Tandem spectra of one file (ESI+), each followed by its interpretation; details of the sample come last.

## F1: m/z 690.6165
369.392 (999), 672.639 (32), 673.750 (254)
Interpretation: Tentative composition C47H80NO2+. A better scan would help confirm this. Some main peaks are unassigned, so the spectrum may be mixed. Eluted at 28.3 min.

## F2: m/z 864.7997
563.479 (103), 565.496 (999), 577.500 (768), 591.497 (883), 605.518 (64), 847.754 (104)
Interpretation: Tentative composition C54H106NO6+. Some main peaks are unassigned, so the spectrum may be mixed. Eluted at 28.3 min.

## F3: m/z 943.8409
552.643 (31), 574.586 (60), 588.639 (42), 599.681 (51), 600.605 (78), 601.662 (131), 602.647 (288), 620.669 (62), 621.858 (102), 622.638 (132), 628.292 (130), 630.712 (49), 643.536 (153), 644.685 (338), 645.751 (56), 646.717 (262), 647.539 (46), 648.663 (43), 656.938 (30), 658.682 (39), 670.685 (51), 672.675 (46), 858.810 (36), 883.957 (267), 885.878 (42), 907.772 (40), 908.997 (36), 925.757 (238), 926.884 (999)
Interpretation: Tentative composition C59H111N2O6+. Another ion of the same compound would help confirm this. Eluted at 28.3 min.

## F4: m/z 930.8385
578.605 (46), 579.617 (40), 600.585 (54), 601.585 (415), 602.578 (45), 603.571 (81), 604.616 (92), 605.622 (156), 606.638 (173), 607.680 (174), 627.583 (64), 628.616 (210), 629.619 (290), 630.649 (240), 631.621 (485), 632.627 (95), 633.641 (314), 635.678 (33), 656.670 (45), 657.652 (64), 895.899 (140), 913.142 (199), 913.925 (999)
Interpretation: Tentative composition C59H110NO6+. What was isolated is the M+2 isotope of that ion. Eluted at 28.3 min.

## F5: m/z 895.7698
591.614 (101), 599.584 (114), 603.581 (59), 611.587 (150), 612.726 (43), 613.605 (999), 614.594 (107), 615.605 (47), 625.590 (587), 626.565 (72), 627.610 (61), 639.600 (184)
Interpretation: Composition C56H104NaO6+; not identified further. A better scan would help confirm this. Eluted at 28.3 min.

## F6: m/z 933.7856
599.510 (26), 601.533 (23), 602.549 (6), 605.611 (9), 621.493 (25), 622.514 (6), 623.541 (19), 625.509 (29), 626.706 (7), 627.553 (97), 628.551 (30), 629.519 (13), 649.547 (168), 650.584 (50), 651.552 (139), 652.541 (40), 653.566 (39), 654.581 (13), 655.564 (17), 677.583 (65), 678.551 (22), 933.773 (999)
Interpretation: Composition C59H106NaO6+; not identified further. Likely class: Glycerolipids. Another ion of the same compound would help confirm this. Eluted at 28.4 min.
Fragment ions: 601.533 C41H70NaO+ | 623.541 C42H71O3+ | 627.553 C38H75O6+ | 651.552 C38H76NaO6+ | 653.566 C38H78NaO6+ | 677.583 C44H78NaO3+

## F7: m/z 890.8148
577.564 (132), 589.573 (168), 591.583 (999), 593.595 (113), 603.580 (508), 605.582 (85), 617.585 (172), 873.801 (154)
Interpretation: Tentative composition C56H108NO6+. A better scan would help confirm this. Eluted at 28.4 min.

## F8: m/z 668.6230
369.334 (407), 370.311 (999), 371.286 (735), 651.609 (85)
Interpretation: Tentative composition C45H80NO2+. What was isolated is the M+2 isotope of that ion. Eluted at 28.4 min.

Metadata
Sample origin: Homo sapiens
Mass spectrometer: LTQ Velos ETD
Clinical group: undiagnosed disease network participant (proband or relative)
Material: blood plasma
Method: LC-MS/MS lipidomics positive mode
Data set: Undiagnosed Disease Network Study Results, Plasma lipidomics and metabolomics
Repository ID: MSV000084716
